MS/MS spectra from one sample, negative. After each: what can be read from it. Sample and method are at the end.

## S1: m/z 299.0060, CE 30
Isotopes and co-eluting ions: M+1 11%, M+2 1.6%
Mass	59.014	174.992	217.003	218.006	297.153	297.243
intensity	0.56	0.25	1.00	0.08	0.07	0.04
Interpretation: By mass alone: 59.014 C2H3O2-. Formula candidates: C9H4FN4O7- 0.17. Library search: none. Elutes at 7.7 min.

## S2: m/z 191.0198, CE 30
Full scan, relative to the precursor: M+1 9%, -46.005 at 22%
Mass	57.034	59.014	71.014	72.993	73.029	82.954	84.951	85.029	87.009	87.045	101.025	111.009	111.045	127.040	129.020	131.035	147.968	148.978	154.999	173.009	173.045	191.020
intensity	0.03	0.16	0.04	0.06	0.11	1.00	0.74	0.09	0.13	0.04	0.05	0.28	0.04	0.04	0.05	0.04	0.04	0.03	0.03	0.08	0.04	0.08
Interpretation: Ion formula C6H7O7-; adduct and structure open. Much of the strong signal is not assigned to this ion. Elutes at 0.6 min.

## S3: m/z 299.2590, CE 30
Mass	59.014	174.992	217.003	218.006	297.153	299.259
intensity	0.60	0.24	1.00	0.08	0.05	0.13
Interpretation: Tentative composition C18H35O3-. Much of the strong signal is not assigned to this ion. The spectrum may be mixed. Elutes at 9.9 min.

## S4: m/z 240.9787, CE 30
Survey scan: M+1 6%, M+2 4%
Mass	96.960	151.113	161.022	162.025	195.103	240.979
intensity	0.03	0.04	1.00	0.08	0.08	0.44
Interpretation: Neutral losses: SO3 to 161.022. [M-H+HCOONa]- of C6H6O4S; best candidate, uncertain: Phenylsulfate, O=S(=O)(O)Oc1ccccc1. This ion alone may not settle the call. Confidence 0.60. Elutes at 0.8 min.

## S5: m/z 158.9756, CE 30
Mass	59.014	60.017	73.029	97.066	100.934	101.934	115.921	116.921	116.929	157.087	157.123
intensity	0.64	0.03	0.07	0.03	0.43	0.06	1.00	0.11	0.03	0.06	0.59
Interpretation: Reads as inorganic or metal-containing ion. Confidence 0.80. Elutes at 6.9 min.

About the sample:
Organism: Homo sapiens
Acquired on: Thermo Q Exactive Orbitrap
Study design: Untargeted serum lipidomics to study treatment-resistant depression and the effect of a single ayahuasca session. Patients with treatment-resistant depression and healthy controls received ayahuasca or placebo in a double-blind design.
Clinical group: treatment-resistant depression
Material: blood serum
Treatment: ayahuasca
Sample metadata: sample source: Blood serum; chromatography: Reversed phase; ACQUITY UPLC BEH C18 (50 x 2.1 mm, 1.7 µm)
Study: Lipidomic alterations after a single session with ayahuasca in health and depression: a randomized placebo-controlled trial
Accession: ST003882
